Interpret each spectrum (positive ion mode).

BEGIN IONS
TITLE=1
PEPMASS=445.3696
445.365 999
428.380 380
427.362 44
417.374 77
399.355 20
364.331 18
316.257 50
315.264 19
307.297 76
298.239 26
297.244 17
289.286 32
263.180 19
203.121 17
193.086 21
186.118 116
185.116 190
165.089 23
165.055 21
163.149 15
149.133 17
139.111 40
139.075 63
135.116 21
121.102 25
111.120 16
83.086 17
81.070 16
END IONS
Precursor loses CO to 417.374. By mass alone: 135.116 C10H15+. Formula: undetermined. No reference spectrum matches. Retention 5.6 min.

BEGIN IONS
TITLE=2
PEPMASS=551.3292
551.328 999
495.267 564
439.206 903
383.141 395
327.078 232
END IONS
[M+H]+ of C34H47O4P; best candidate, uncertain: bis(2,4-ditert-butylphenyl) phenyl phosphate, CC(C)(C)c1ccc(OP(=O)(Oc2ccccc2)Oc2ccc(C(C)(C)C)cc2C(C)(C)C)c(C(C)(C)C)c1. Class: Organic phosphoric acids and derivatives. Estimated probability 0.55. Retention 5.6 min.
Peak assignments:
m/z 327.078 C18H16O4P+
m/z 383.141 C22H24O4P+ (C12H24 lost)
m/z 439.206 C26H32O4P+ (C8H16 lost)
m/z 495.267 C30H40O4P+ (C4H8 lost)
m/z 551.328 C34H48O4P+ precursor
Chance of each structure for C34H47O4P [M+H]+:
bis(2,4-ditert-butylphenyl) phenyl phosphate, CC(C)(C)c1ccc(OP(=O)(Oc2ccccc2)Oc2ccc(C(C)(C)C)cc2C(C)(C)C)c(C(C)(C)C)c1 (0.55)
not listed (0.45)

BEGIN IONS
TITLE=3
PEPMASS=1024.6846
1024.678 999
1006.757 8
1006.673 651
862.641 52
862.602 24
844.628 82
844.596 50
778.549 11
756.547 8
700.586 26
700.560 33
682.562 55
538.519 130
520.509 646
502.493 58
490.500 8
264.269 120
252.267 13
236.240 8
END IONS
Composition C52H98NO18+; not identified further. Retention 5.7 min.

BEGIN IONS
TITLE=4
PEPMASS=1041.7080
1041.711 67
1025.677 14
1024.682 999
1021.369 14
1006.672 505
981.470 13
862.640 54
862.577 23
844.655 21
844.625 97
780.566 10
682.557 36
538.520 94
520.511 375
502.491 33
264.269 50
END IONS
C52H101N2O18+; most likely C52H97NO18 as [M+NH4]+. No structure assigned. Class: Sphingolipids. Estimated probability 0.97. Retention 5.7 min.
Peak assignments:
m/z 264.269 C18H34N+
m/z 862.640 C50H88NO10+ (C2H13NO8 lost)
m/z 1006.672 C52H96NO17+ (H2O + NH3 lost)
m/z 1024.682 C52H98NO18+ (NH3 lost)
m/z 1041.711 C52H101N2O18+ precursor
Chance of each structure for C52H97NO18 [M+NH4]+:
CCCCCCCCCCCCCC=CC(O)C(COC1OC(CO)C(OC2OC(CO)C(OC3OC(CO)C(O)C(O)C3O)C(O)C2O)C(O)C1O)NC(=O)CCCCCCCCCCCCCCC (0.30)
iGb3Cer d18:0/16:1, CCCCCCCCCC=CCCCCC(=O)NC(COC1OC(CO)C(OC2OC(CO)C(O)C(OC3OC(CO)C(O)C(O)C3O)C2O)C(O)C1O)C(O)CCCCCCCCCCCCCCC (0.09)
CCCCCCCCCCCCCC=CC(O)C(COC1OC(COC2OC(COC3OC(CO)C(O)C(O)C3O)C(O)C(O)C2O)C(O)C(O)C1O)NC(=O)CCCCCCCCCCCCCCC (0.06)
CCCCCCCCCCC=CCCCCCCCCCCCC(=O)NC(COC1OC(CO)C(OC2OC(CO)C(OC3OC(CO)C(O)C(O)C3O)C(O)C2O)C(O)C1O)C(O)CCCCCCC (0.03)
not listed (0.52)

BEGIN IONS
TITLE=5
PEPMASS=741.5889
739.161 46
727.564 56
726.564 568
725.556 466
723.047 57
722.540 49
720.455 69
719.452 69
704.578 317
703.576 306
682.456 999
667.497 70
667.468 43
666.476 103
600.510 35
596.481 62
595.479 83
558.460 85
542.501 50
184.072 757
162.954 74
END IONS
Best ion formula, uncertain: C40H83N2NaO6P+. Estimated probability 0.59. Retention 5.7 min.
Peak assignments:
m/z 558.460 C30H66NNaO4P+ (C10H17NO2 lost)
m/z 596.481 C33H68NNaO4P+ (C7H15NO2 lost)
m/z 725.556 C39H79N2NaO6P+ (CH4 lost)

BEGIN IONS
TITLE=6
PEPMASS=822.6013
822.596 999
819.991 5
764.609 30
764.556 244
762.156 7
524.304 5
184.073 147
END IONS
Best ion formula, uncertain: C47H85NO8P+. Class: Glycerophospholipids. Estimated probability 0.81. Retention 6.0 min.
Peak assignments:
m/z 184.073 C5H15NO4P+
m/z 764.556 C44H79NO7P+ (C3H6O lost)
m/z 764.609 C46H85O6P+•
m/z 822.596 C47H85NO8P+ precursor

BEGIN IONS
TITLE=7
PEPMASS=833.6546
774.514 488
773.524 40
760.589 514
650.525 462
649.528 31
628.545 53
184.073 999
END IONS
Probably SM 44:6;O2, C49H89N2O6P, as [M+H]+. Estimated probability 0.75. Retention 6.5 min.
Peak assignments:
m/z 184.073 C5H15NO4P+
m/z 650.525 C39H73NO4P+ (C10H17NO2 lost)
m/z 760.589 C45H81N2O5P+•

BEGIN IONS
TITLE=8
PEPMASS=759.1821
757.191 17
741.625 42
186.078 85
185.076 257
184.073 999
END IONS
Tentative formulas, best first: C22H40N4O23P+ (84% of fragment height). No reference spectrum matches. Retention 6.6 min.

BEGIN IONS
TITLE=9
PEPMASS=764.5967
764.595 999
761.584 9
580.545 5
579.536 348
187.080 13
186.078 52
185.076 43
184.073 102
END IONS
Best ion formula, uncertain: C43H84NNaO6P+. Another ion of the same compound would help confirm this. Retention 6.6 min.

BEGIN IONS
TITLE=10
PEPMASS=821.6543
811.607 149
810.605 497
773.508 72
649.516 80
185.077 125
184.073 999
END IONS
Probably SM 43:5;O2, C48H89N2O6P, as [M+H]+. Estimated probability 0.79. Retention 6.7 min.
Peak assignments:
m/z 184.073 C5H15NO4P+

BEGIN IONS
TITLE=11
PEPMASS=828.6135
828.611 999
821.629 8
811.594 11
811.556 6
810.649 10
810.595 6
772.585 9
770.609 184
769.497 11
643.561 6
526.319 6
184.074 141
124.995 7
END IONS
A weak lead: PC 38:3;O, C46H86NO9P, [M+H]+. Estimated probability 0.65. Retention 6.7 min.
Peak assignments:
m/z 184.074 C5H15NO4P+
m/z 772.585 C43H83NO8P+ (C3H4O lost)
m/z 828.611 C46H87NO9P+ precursor

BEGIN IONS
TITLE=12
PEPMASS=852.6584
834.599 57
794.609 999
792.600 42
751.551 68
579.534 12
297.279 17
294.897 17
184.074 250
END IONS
Best ion formula, uncertain: C48H91N3O7P+. Another ion of the same compound would help confirm this. Estimated probability 0.54. Retention 6.7 min.
Peak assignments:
m/z 184.074 C5H15NO4P+
m/z 792.600 C45H83N3O6P+ (C3H8O lost)
m/z 794.609 C46H85NO7P+ (C2H6N2 lost)

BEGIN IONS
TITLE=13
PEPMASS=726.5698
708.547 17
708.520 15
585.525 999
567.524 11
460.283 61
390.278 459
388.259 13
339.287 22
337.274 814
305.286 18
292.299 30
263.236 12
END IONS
Tentative formulas, best first: C45H76NO6+ (90% of fragment height). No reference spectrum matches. Retention 6.7 min.

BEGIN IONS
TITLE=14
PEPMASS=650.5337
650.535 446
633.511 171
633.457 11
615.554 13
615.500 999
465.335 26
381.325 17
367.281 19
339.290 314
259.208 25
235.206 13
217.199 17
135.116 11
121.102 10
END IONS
Tentative formulas, best first: C39H72NO6+ (75% of fragment height). Top candidate: [M+NH4]+ of C39H68O6. If C39H72NO6+: peaks explained: 633.511 C39H69O6+, 615.500 C39H67O5+, 339.290 C21H39O3+. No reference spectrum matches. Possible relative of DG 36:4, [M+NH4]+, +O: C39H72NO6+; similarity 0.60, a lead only. Retention 6.9 min.

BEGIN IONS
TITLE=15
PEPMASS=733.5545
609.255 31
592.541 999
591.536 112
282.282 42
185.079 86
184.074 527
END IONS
Composition C40H79NO8P+; not identified further. Class: Glycerophospholipids. What was isolated is the M+1 isotope of that ion. Estimated probability 0.95. Retention 7.1 min.

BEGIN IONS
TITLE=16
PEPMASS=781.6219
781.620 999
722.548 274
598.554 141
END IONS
C43H87N2NaO6P+; most likely C43H87N2O6P as [M+Na]+. No structure assigned. Class: Sphingolipids. Estimated probability 0.90. Retention 7.1 min.
Peak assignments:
m/z 722.548 C40H78NNaO6P+ (C3H9N lost)
m/z 781.620 C43H87N2NaO6P+ precursor

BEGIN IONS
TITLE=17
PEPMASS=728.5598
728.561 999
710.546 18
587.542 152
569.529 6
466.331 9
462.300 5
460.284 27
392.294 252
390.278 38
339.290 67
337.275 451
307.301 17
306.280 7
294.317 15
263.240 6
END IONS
A weak lead: PE O-36:3, C41H78NO7P, [M+H]+. Estimated probability 0.52. Retention 7.2 min.
Peak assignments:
m/z 337.275 C21H37O3+
m/z 339.290 C21H39O3+
m/z 460.284 C23H43NO6P+
m/z 587.542 C39H71O3+ (C2H8NO4P lost)
m/z 710.546 C41H77NO6P+ (H2O lost)
m/z 728.561 C41H79NO7P+ precursor

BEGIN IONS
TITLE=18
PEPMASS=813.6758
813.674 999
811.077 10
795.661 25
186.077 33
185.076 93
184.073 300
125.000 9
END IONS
A weak lead: SM 42:3;O2, C47H91N2O6P, [M+H]+. What was isolated is the M+2 isotope of that ion. Estimated probability 0.57. Retention 7.3 min.

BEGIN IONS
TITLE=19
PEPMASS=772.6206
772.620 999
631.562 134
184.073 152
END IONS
C44H87NO7P+; most likely C44H86NO7P as [M+H]+. No structure assigned. Class: Glycerophospholipids. Estimated probability 0.96. Retention 7.5 min.
Peak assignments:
m/z 184.073 C5H15NO4P+
m/z 631.562 C41H75O4+ (C3H12NO3P lost)
m/z 772.620 C44H87NO7P+ precursor

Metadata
Method: QTOF positive mode
Run type: pooled QC
Title: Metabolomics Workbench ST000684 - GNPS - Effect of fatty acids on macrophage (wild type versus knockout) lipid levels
